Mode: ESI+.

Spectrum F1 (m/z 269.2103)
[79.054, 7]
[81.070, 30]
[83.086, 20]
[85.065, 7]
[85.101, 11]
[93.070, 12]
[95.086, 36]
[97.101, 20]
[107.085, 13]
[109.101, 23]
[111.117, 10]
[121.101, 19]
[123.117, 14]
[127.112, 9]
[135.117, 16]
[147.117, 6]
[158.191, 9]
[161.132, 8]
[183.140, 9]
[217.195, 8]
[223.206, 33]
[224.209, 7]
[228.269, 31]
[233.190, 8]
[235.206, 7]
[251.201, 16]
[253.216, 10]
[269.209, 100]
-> Losses from the precursor: H2O to 251.201, 2 H2O to 233.190, CH2O2 to 223.206. Fragments with one fitting formula: 158.191 C10H24N+, 111.117 C8H15+, 109.101 C8H13+, 107.085 C8H11+, 97.101 C7H13+, 95.086 C7H11+, 93.070 C7H9+, 85.101 C6H13+, 83.086 C6H11+, 81.070 C6H9+, 79.054 C6H7+. It comes off at 5.9 min.

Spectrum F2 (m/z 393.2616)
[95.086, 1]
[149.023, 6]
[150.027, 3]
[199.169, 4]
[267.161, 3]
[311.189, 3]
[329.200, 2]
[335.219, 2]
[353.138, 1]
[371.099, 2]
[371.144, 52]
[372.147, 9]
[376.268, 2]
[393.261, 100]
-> Best ion formula, uncertain: C21H38NaO5+. This ion alone may not settle the call. It comes off at 5.9 min.

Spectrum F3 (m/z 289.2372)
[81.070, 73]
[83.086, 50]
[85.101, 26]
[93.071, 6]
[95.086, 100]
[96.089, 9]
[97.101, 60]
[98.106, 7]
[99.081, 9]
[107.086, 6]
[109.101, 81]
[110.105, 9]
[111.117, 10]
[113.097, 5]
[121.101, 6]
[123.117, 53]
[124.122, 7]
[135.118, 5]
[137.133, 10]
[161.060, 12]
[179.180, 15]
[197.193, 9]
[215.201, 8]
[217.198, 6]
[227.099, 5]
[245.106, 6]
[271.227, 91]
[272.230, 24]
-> Likely the lipid MG 13:0 (C16H32O4, [M+H]+). Estimated probability 0.71. It comes off at 6.0 min.
Assigned peaks: 81.070 = C6H9+ | 83.086 = C6H11+ | 85.101 = C6H13+ | 93.071 = C7H9+ | 95.086 = C7H11+ | 97.101 = C7H13+ | 99.081 = C6H11O+ | 107.086 = C8H11+ | 109.101 = C8H13+ | 111.117 = C8H15+ | 137.133 = C10H17+ | 179.180 = C13H23+ | 215.201 = C13H27O2+ (C3H6O2 lost) | 271.227 = C16H31O3+ (H2O lost)

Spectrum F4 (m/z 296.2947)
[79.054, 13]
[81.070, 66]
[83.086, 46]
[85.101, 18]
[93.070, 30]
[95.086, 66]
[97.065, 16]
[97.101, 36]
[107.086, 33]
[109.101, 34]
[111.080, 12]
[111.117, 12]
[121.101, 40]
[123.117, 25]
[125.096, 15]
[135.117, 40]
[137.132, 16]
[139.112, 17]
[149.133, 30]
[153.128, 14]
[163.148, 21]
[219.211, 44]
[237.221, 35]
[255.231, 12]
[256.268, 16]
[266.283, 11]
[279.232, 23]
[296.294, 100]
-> Best ion formula, uncertain: C19H38NO+. A better scan would help confirm this. Estimated probability 0.75. It comes off at 6.0 min.
Assigned peaks: 79.054 = C6H7+ | 81.070 = C6H9+ | 83.086 = C6H11+ | 85.101 = C6H13+ | 93.070 = C7H9+ | 95.086 = C7H11+ | 97.065 = C6H9O+ | 97.101 = C7H13+ | 107.086 = C8H11+ | 109.101 = C8H13+ | 111.080 = C7H11O+ | 111.117 = C8H15+ | 125.096 = C8H13O+ | 137.132 = C10H17+ | 139.112 = C9H15O+ | 149.133 = C11H17+ | 153.128 = C10H17O+ | 219.211 = C16H27+ (C3H11NO lost) | 237.221 = C16H29O+ (C3H9N lost) | 266.283 = C18H36N+ (CH2O lost) | 296.294 = precursor

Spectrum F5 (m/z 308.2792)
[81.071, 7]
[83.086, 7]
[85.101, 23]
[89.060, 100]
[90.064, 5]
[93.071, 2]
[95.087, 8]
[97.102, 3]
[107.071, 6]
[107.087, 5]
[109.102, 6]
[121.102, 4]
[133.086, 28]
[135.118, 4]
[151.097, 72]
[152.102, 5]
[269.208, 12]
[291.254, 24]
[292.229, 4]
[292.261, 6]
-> Tentatively 2-[2-(2-decoxyethoxy)ethoxy]ethanol, CCCCCCCCCCOCCOCCOCCO or a related isomer (C16H34O4, [M+NH4]+). Class: Organooxygen compounds. Estimated probability 0.54. It comes off at 5.9 min.
Chance of each structure for C16H34O4 [M+NH4]+: 2-[2-(2-decoxyethoxy)ethoxy]ethanol, CCCCCCCCCCOCCOCCOCCO 54% | 2-[2-[2-(8-methylnonoxy)ethoxy]ethoxy]ethanol, CC(C)CCCCCCCOCCOCCOCCO 11% | not listed 35%
Assigned peaks: 81.071 = C6H9+ | 83.086 = C6H11+ | 85.101 = C6H13+ | 151.097 = C6H15O4+ | 291.254 = C16H35O4+ (NH3 lost)

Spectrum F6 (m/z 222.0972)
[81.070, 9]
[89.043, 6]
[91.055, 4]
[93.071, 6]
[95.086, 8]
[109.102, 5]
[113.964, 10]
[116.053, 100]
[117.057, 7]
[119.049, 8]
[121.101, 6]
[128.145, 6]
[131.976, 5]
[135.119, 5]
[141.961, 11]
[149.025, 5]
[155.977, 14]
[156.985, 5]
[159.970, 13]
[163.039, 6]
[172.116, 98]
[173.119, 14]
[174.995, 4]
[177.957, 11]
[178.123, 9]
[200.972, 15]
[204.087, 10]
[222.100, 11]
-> Best ion formula, uncertain: C9H20NOS2+. This spectrum alone may not be enough to confirm it. Estimated probability 0.65. It comes off at 6.0 min.
Chance of each structure for C9H19NOS2 [M+H]+: hydroxy N,N-dibutylcarbamodithioate, CCCCN(CCCC)C(=S)SO 25% | not listed 75%
Assigned peaks: 81.070 = C6H9+ | 89.043 = C4H9S+ | 91.055 = C7H7+ | 95.086 = C7H11+ | 116.053 = C5H10NS+ | 172.116 = C9H18NS+ (H2OS lost) | 204.087 = C9H18NS2+ (H2O lost) | 222.100 = precursor

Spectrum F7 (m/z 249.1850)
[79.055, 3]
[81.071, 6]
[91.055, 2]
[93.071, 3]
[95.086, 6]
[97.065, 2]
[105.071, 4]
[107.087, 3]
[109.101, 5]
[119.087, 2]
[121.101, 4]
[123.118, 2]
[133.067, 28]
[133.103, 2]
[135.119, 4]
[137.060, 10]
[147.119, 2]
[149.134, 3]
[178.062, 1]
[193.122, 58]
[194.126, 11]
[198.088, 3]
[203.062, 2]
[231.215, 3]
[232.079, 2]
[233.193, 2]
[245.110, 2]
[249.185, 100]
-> Ion C16H25O2+, likely [M+H]+ of C16H24O2; structure open. A better scan would help confirm this. Estimated probability 0.92. It comes off at 6.0 min.
Chance of each structure for C16H24O2 [M+H]+: 3',5'-Bis(tert-butyl)-4'-hydroxyacetophenone, CC(=O)c1cc(C(C)(C)C)c(O)c(C(C)(C)C)c1 39% | 1-(3,5-dibutyl-4-hydroxyphenyl)ethanone, CCCCc1cc(C(C)=O)cc(CCCC)c1O 3% | not listed 58%
Assigned peaks: 79.055 = C6H7+ | 95.086 = C7H11+ | 109.101 = C8H13+ | 137.060 = C8H9O2+ | 193.122 = C12H17O2+ (C4H8 lost) | 249.185 = precursor

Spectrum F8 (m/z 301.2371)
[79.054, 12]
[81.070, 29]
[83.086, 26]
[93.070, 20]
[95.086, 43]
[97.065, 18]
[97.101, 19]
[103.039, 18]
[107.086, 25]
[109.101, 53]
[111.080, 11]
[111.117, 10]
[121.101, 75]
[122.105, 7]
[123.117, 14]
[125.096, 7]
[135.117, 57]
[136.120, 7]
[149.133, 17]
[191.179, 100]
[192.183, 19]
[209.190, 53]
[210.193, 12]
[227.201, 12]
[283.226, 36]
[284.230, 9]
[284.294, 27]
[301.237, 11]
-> Tentatively the lipid MG 14:1 (C17H32O4, [M+H]+). Estimated probability 0.57. It comes off at 6.0 min.
Assigned peaks: 79.054 = C6H7+ | 81.070 = C6H9+ | 83.086 = C6H11+ | 93.070 = C7H9+ | 95.086 = C7H11+ | 97.065 = C6H9O+ | 97.101 = C7H13+ | 103.039 = C4H7O3+ | 107.086 = C8H11+ | 109.101 = C8H13+ | 111.080 = C7H11O+ | 111.117 = C8H15+ | 125.096 = C8H13O+ | 149.133 = C11H17+ | 191.179 = C14H23+ | 209.190 = C14H25O+ (C3H8O3 lost) | 227.201 = C14H27O2+ (C3H6O2 lost) | 283.226 = C17H31O3+ (H2O lost) | 301.237 = precursor

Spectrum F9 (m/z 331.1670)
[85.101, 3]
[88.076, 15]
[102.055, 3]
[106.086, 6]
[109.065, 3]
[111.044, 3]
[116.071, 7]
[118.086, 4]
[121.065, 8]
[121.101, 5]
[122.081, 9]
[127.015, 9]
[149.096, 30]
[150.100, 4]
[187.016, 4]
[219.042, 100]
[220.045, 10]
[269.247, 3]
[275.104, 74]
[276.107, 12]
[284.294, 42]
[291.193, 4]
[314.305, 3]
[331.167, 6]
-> Tentatively (3,5-ditert-butyl-4-hydroxyphenyl) dimethyl phosphate, COP(=O)(OC)Oc1cc(C(C)(C)C)c(O)c(C(C)(C)C)c1 (C16H27O5P, [M+H]+). Class: Organic phosphoric acids and derivatives. Estimated probability 0.55. It comes off at 6.1 min.
Chance of each structure for C16H27O5P [M+H]+: (3,5-ditert-butyl-4-hydroxyphenyl) dimethyl phosphate, COP(=O)(OC)Oc1cc(C(C)(C)C)c(O)c(C(C)(C)C)c1 55% | not listed 45%
Assigned peaks: 121.065 = C8H9O+ | 127.015 = C2H8O4P+ | 149.096 = C10H13O+ | 219.042 = C8H12O5P+ | 275.104 = C12H20O5P+ (C4H8 lost) | 331.167 = precursor

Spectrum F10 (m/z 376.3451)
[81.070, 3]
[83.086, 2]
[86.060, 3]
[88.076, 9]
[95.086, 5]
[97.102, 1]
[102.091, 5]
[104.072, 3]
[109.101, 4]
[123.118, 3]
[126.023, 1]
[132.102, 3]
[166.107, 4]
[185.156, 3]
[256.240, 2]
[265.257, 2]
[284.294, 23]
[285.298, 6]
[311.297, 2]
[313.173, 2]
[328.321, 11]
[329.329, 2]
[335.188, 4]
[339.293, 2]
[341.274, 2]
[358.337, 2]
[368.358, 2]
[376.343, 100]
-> Best ion formula, uncertain: C21H46NO4+. Estimated probability 0.74. It comes off at 5.9 min.
Assigned peaks: 81.070 = C6H9+ | 83.086 = C6H11+ | 86.060 = C4H8NO+ | 88.076 = C4H10NO+ | 95.086 = C7H11+ | 97.102 = C7H13+ | 102.091 = C5H12NO+ | 109.101 = C8H13+ | 132.102 = C6H14NO2+ | 166.107 = C6H16NO4+ | 284.294 = C18H38NO+ (C3H8O3 lost) | 328.321 = C20H42NO2+ (CH4O2 lost) | 376.343 = precursor

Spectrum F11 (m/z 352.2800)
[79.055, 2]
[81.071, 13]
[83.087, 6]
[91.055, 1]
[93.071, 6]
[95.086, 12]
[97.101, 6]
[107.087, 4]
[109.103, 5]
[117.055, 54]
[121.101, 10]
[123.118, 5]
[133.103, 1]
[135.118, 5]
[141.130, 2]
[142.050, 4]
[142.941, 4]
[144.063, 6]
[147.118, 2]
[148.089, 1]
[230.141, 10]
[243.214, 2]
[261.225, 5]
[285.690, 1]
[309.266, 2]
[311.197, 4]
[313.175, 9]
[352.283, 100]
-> Fragments with one fitting formula: 142.050 C6H8NO3+, 117.055 C5H9O3+, 97.101 C7H13+, 95.086 C7H11+, 83.087 C6H11+, 81.071 C6H9+. It comes off at 6.1 min.

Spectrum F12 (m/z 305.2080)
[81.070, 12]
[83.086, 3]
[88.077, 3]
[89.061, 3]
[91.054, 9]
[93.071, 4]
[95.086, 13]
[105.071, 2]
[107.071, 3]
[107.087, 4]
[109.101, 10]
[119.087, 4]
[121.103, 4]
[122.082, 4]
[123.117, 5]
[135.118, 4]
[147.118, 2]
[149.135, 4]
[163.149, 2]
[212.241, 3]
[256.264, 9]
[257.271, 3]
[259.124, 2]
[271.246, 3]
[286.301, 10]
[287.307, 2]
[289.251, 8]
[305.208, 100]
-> Ion formula C17H30NaO3+; adduct and structure open. This ion alone may not settle the call. It comes off at 6.0 min.

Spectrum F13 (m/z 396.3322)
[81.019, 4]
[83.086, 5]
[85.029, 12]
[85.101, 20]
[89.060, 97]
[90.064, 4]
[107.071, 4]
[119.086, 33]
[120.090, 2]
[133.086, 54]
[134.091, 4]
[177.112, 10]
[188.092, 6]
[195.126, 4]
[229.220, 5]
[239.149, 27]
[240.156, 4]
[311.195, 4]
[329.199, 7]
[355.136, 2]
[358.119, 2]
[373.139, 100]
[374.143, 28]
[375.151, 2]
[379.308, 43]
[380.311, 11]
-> Ion C20H46NO6+, likely [M+NH4]+ of C20H42O6; structure open. Class: Organooxygen compounds. A better scan would help confirm this. Estimated probability 0.85. It comes off at 5.9 min.
Chance of each structure for C20H42O6 [M+NH4]+: 2-[2-[2-[2-(2-decoxyethoxy)ethoxy]ethoxy]ethoxy]ethanol, CCCCCCCCCCOCCOCCOCCOCCOCCO 42% | CCCCC(C)CCCCOCCOCCOCCOCCOCCO 5% | CCCCCCC(C)CCOCCOCCOCCOCCOCCO 4% | CC(C)CCCCCCCOCCOCCOCCOCCOCCO 3% | CCCCCC(C)CCCOCCOCCOCCOCCOCCO 3% | not listed 43%
Assigned peaks: 83.086 = C6H11+ | 85.029 = C4H5O2+ | 85.101 = C6H13+ | 89.060 = C4H9O2+ | 119.086 = C9H11+ | 133.086 = C6H13O3+ | 177.112 = C8H17O4+ | 239.149 = C10H23O6+ | 379.308 = C20H43O6+ (NH3 lost)

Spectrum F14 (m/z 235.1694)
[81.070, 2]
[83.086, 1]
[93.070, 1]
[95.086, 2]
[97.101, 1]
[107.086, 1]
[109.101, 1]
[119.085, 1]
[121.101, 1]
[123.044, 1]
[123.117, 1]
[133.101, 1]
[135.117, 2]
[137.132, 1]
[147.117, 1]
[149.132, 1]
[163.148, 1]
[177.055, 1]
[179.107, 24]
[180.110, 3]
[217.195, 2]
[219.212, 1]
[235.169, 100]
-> [M+H]+ of C15H22O2, probably 3,5-Ditert-butyl-4-hydroxybenzaldehyde, CC(C)(C)c1cc(C=O)cc(C(C)(C)C)c1O. Estimated probability 0.86. It comes off at 6.0 min.
Chance of each structure for C15H22O2 [M+H]+: 3,5-Ditert-butyl-4-hydroxybenzaldehyde, CC(C)(C)c1cc(C=O)cc(C(C)(C)C)c1O 86% | 3,5-Di-tert-butylsalicylaldehyde, CC(C)(C)c1cc(C=O)c(O)c(C(C)(C)C)c1 5% | not listed 9%
Assigned peaks: 81.070 = C6H9+ | 95.086 = C7H11+ | 97.101 = C7H13+ | 107.086 = C8H11+ | 109.101 = C8H13+ | 123.044 = C7H7O2+ | 179.107 = C11H15O2+ (C4H8 lost) | 235.169 = precursor

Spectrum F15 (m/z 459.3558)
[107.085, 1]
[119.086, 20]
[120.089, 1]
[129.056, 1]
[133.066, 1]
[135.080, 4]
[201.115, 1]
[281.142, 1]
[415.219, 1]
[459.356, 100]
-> Fragments with one fitting formula: 119.086 C9H11+. Tentative formulas, best first: C28H47N2O3+ (75% of fragment height). It comes off at 5.9 min.

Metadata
Organisms in the study include: Homo sapiens, Propionibacterium acnes
Instrument: Q Exactive
Preparation in this study: Hair follicle extracts analysed by LC-MS/MS on a Q Exactive (untargeted); targeted detection on a triple quadrupole.
Title: hair follicles propimycin detection
